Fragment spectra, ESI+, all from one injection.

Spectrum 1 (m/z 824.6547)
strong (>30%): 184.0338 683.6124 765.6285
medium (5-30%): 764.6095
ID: Ion formula probably C48H91NO7P+. A better scan would help confirm this. Much of the strong signal is not assigned to this ion. Elutes at 22.9 min.

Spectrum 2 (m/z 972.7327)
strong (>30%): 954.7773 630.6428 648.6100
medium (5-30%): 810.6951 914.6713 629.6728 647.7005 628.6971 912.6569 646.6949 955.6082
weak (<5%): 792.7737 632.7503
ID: Ion formula probably C54H102NO13+. A better scan would help confirm this. Elutes at 22.9 min.

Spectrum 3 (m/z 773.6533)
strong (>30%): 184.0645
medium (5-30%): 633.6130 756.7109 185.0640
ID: A weak lead: PE-Cer 42:0;O3, C44H91N2O7P, [M+H-H2O]+. A better scan would help confirm this. Elutes at 22.6 min.

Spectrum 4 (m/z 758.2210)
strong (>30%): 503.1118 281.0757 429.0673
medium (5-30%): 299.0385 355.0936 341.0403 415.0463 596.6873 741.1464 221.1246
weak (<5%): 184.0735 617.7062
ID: Likely siloxane background ion. A better scan would help confirm this. Elutes at 22.8 min.

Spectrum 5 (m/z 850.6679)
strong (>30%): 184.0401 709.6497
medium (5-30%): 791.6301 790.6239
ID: Likely the lipid PC O-42:5 (C50H92NO7P, [M+H]+). A better scan would help confirm this. Elutes at 23.0 min.
Assigned peaks: 791.6301 C48H88O6P+ (C2H5NO lost) | 790.6239 C48H87O6P+• | 709.6497 C48H85O3+ | 184.0401 C11H6NO2+

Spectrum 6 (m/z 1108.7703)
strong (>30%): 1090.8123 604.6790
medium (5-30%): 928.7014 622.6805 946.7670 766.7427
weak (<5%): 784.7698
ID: Ion formula probably C58H110NO18+. A better scan would help confirm this. Much of the strong signal is not assigned to this ion. Elutes at 22.7 min.

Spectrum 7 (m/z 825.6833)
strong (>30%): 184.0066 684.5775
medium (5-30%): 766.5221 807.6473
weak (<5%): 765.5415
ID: A weak lead: SM 43:3;O2, C48H93N2O6P, [M+H]+. A better scan would help confirm this. Elutes at 22.7 min.
Assigned peaks: 807.6473 C48H90NO6P+•

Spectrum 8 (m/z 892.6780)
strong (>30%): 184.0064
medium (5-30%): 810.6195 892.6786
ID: Likely the lipid PC 44:5 (C52H94NO8P, [M+H]+). A better scan would help confirm this. Elutes at 22.8 min.
Assigned peaks: 892.6786 C52H95NO8P+ precursor | 810.6195 C50H85NO5P+ (C2H10O3 lost)

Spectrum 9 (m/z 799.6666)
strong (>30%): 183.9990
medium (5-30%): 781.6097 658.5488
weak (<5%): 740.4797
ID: Ion formula probably C46H92N2O6P+. A better scan would help confirm this. Elutes at 22.5 min.

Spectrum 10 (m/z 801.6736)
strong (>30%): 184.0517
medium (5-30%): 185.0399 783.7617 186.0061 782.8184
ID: Ion formula probably C46H92N2O6P+. What was isolated is the M+2 isotope of that ion. Elutes at 22.6 min.

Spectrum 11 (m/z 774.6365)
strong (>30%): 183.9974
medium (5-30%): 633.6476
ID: Ion formula probably C44H89NO7P+. Much of the strong signal is not assigned to this ion. Elutes at 22.9 min.

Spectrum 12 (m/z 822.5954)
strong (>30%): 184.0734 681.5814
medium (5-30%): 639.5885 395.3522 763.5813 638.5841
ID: Ion formula probably C47H85NO8P+. Class: Glycerophospholipids. Elutes at 22.5 min.
Assigned peaks: 681.5814 C45H77O4+ | 395.3522 C25H47O3+ | 184.0734 C5H15NO4P+

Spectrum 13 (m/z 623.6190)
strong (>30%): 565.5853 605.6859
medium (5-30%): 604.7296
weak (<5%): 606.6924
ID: Likely inorganic or metal-containing ion. Elutes at 22.8 min.

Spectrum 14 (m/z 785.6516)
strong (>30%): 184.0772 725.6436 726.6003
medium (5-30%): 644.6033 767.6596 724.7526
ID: The ion is C45H90N2O6P+. Elutes at 22.5 min.

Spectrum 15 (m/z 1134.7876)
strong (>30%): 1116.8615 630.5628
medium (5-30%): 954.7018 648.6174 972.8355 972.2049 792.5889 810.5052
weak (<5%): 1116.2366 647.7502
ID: Ion formula probably C60H112NO18+. A better scan would help confirm this. Elutes at 22.6 min.

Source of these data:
Organism: Homo sapiens
Acquired on: LTQ Orbitrap Velos
Strain: Huh7 cell line
Material: cultured cells (lipid extract)
Method: positive ion mode lipidomics, LC-MS/MS
Time: 24 h post infection
Treatment: mock infection
Dataset: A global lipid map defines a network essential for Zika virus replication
Tags: lipidomics, Zika virus
